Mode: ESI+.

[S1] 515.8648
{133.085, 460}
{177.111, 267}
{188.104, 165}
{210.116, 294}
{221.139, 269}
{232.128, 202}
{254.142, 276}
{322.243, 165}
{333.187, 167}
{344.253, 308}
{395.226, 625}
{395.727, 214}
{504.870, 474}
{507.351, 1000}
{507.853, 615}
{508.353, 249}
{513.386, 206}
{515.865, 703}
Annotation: No annotation. Elutes at 8.5 min.

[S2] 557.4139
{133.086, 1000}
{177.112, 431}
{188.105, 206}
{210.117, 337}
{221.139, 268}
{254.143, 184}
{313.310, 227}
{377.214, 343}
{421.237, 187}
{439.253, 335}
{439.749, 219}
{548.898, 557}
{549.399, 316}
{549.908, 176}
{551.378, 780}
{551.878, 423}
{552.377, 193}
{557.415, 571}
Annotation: By mass alone: 133.086 C6H13O3+. Often a marker: 133.086 (polyethylene glycol unit); isomers are possible. Elutes at 8.5 min.

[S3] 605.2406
{475.215, 90}
{485.230, 76}
{490.229, 79}
{498.200, 108}
{499.213, 119}
{500.221, 391} = C34H30NO3+
{501.226, 341}
{502.232, 148}
{527.206, 109}
{528.209, 80}
{529.222, 298} = C33H29N4O3+ (loss of C2H4O3)
{530.222, 96} = C34H30N2O4+•
{531.223, 82}
{547.234, 147} = C33H31N4O4+ (loss of C2H2O2)
{548.240, 70}
{550.256, 79}
{603.224, 317}
{605.239, 1000} = C35H33N4O6+ precursor
Annotation: C35H33N4O6+; most likely C35H32N4O6 as [M+H]+. No structure assigned. Likely class: Tetrapyrroles and derivatives. (p = 0.76). Elutes at 8.1 min.

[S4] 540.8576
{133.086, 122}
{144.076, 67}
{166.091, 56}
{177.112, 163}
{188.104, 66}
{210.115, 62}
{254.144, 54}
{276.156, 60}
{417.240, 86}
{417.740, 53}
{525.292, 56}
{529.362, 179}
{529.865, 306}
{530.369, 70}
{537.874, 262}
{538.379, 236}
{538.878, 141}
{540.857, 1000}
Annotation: By mass alone: 133.086 C6H13O3+. Often a marker: 133.086 (polyethylene glycol unit); isomers are possible. Elutes at 8.5 min.

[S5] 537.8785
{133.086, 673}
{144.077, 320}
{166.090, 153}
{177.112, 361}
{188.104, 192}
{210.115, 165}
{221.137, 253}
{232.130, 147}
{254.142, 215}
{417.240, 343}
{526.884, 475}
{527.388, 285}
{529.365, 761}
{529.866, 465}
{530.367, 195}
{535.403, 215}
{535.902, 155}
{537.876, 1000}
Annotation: By mass alone: 144.077 C5H10N3O2+, 133.086 C6H13O3+. Often a marker: 133.086 (polyethylene glycol unit); isomers are possible. Elutes at 8.5 min.

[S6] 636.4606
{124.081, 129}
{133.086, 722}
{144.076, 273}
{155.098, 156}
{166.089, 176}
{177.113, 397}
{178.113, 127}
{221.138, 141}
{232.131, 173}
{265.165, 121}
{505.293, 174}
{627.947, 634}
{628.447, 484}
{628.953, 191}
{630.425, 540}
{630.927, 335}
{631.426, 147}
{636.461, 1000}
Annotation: By mass alone: 144.076 C5H10N3O2+, 133.086 C6H13O3+. Often a marker: 133.086 (polyethylene glycol unit); isomers are possible. Elutes at 8.5 min.

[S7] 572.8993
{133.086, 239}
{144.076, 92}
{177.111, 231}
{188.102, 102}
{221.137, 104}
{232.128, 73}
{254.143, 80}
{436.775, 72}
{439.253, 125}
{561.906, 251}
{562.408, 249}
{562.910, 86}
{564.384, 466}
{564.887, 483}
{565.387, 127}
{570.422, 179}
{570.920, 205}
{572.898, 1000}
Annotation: By mass alone: 133.086 C6H13O3+. Often a marker: 133.086 (polyethylene glycol unit); isomers are possible. Elutes at 8.6 min.

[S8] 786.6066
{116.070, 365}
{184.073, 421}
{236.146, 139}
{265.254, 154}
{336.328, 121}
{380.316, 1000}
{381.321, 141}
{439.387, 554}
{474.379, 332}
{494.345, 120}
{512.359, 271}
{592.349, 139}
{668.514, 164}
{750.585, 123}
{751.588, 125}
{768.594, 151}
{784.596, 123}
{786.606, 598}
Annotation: Losses from the precursor: H2O to 768.594, 2 H2O to 750.585. By mass alone: 116.070 C5H10NO2+. Elutes at 7.7 min.

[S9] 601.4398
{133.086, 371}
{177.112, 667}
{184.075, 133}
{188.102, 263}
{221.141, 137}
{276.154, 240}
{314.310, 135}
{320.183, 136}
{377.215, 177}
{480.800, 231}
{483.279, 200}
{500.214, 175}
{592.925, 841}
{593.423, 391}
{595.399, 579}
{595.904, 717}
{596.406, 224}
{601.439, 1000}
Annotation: By mass alone: 133.086 C6H13O3+. Often a marker: 133.086 (polyethylene glycol unit); isomers are possible. Elutes at 8.4 min.

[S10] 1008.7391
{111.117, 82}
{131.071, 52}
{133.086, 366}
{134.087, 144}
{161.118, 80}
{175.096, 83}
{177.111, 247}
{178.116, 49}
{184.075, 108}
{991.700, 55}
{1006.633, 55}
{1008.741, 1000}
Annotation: By mass alone: 133.086 C6H13O3+, 111.117 C8H15+. Often a marker: 133.086 (polyethylene glycol unit); isomers are possible. Elutes at 8.6 min.

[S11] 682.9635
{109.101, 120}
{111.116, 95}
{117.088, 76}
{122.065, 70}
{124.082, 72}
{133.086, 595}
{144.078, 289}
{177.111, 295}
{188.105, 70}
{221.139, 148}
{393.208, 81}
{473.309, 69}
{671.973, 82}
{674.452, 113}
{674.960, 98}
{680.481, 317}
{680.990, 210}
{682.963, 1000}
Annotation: By mass alone: 133.086 C6H13O3+, 111.116 C8H15+, 109.101 C8H13+. Often a marker: 133.086 (polyethylene glycol unit); isomers are possible. Elutes at 8.4 min.

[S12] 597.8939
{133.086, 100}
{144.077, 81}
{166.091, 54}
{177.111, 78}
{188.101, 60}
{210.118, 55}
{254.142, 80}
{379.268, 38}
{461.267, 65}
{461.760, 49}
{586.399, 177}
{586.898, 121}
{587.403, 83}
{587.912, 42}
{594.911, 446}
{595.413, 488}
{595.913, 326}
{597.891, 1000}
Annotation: By mass alone: 144.077 C5H10N3O2+, 133.086 C6H13O3+. Often a marker: 133.086 (polyethylene glycol unit); isomers are possible. Elutes at 8.6 min.

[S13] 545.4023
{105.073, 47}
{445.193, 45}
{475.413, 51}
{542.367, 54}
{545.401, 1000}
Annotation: Best ion formula, uncertain: C28H58NaO8+. This ion alone may not settle the call. Elutes at 7.7 min.

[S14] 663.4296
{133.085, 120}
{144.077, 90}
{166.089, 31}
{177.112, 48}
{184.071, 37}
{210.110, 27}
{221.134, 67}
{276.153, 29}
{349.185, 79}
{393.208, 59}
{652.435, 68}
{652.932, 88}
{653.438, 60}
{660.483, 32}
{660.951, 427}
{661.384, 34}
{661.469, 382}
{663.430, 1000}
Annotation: By mass alone: 144.077 C5H10N3O2+. Elutes at 8.5 min.

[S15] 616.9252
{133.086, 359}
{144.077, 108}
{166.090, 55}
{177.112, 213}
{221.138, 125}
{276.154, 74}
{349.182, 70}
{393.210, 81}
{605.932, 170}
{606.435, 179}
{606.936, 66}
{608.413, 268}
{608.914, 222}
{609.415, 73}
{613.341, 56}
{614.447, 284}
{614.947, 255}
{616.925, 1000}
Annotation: By mass alone: 144.077 C5H10N3O2+, 133.086 C6H13O3+. Often a marker: 133.086 (polyethylene glycol unit); isomers are possible. Elutes at 8.5 min.

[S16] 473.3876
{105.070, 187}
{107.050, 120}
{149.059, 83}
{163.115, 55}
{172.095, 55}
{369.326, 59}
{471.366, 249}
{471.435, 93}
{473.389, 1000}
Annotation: By mass alone: 107.050 C7H7O+, 105.070 C8H9+. Elutes at 8.4 min.

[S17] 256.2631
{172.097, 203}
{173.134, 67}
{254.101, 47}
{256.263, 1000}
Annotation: Best ion formula, uncertain: C16H34NO+. This scan alone may not settle the call. Elutes at 7.7 min.

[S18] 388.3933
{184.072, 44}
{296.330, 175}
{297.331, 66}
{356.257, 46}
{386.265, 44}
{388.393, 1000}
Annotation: [M]+ of C27H50N; probably N-Benzyldimethylstearyl ammonium, CCCCCCCCCCCCCCCCCC[N+](C)(C)Cc1ccccc1 or a near isomer. Elutes at 8.2 min.

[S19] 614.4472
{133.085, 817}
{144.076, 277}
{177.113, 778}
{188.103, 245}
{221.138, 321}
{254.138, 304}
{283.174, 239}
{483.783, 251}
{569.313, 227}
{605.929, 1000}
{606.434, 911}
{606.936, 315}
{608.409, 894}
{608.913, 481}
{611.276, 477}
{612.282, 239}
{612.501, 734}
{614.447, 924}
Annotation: By mass alone: 144.076 C5H10N3O2+. Elutes at 8.6 min.

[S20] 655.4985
{133.083, 185}
{175.094, 43}
{177.112, 160} = C8H17O4+
{184.073, 102} = C9H12O4+•
{221.139, 77} = C10H21O5+
{265.167, 72}
{327.196, 52} = C21H27O3+
{371.229, 77} = C16H35O9+
{392.266, 39}
{415.253, 76} = C18H39O10+
{416.266, 59}
{441.267, 39}
{459.280, 1000} = C20H43O11+
{460.281, 195}
{461.287, 88}
{652.394, 38}
{653.254, 64}
{653.508, 64}
Annotation: C34H71O11+; most likely C34H70O11 as [M+H]+. No structure assigned. Likely class: Organooxygen compounds. (p = 0.87). Elutes at 7.6 min.
Chance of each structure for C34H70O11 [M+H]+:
  CCCCCCCCCCCCCCOCCOCCOCCOCCOCCOCCOCCOCCOCCOCCO, p=0.15
  CCCCCCCCCCCCC(C)OCCOCCOCCOCCOCCOCCOCCOCCOCCOCCO (in silico), p=0.05
  not listed, p=0.80

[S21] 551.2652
{184.071, 25} = C7H10N3O3+
{435.219, 24} = C28H27N4O+
{446.205, 21}
{449.237, 34} = C31H31NO2+•
{450.238, 45}
{460.225, 44}
{461.233, 58} = C30H29N4O+ (loss of C3H6O3)
{463.210, 95}
{477.253, 34} = C32H33N2O2+ (loss of CH2N2O2)
{494.230, 21} = C30H30N4O3+•
{495.275, 26} = C31H35N4O2+ (loss of C2O2)
{507.239, 23} = C31H31N4O3+ (loss of C2H4O)
{523.270, 65} = C32H35N4O3+ (loss of CO)
{524.273, 23}
{533.253, 172} = C33H33N4O3+ (loss of H2O)
{534.259, 54}
{549.311, 22}
{551.265, 1000} = C33H35N4O4+ precursor
Annotation: Best ion formula, uncertain: C33H35N4O4+. (p = 0.63). Elutes at 7.7 min.

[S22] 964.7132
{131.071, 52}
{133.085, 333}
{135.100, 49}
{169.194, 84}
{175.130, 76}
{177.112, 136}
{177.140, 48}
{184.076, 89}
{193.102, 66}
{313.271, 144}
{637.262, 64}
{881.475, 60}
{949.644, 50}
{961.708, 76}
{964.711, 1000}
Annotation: Best ion formula, uncertain: C48H102NO17+. This scan alone may not settle the call. Elutes at 8.6 min.

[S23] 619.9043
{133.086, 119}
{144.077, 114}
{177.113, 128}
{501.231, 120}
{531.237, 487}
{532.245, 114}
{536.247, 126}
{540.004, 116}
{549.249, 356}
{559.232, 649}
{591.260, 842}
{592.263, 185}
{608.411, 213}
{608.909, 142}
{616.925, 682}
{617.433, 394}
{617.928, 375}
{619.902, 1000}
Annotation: By mass alone: 144.077 C5H10N3O2+, 133.086 C6H13O3+. Elutes at 8.6 min.

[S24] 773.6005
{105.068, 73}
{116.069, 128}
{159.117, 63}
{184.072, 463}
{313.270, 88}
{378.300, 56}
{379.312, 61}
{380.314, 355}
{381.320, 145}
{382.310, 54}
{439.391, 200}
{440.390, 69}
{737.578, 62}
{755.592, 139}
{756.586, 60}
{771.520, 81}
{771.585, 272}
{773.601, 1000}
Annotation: Losses from the precursor: 2 H2O to 737.578. By mass alone: 159.117 C12H15+. Elutes at 7.6 min.

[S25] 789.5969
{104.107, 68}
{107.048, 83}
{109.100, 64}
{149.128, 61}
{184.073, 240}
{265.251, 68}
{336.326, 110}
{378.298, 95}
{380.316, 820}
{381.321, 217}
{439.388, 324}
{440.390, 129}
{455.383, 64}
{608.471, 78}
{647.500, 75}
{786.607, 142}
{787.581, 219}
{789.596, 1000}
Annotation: By mass alone: 149.128 C6H17N2O2+, 104.107 C5H14NO+. Elutes at 7.7 min.

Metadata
Species: Cyanobacteria
Acquired on: maXis
Project: Cyanobacteria Plate 32 33 34
Keywords: cyanobacterial extracts
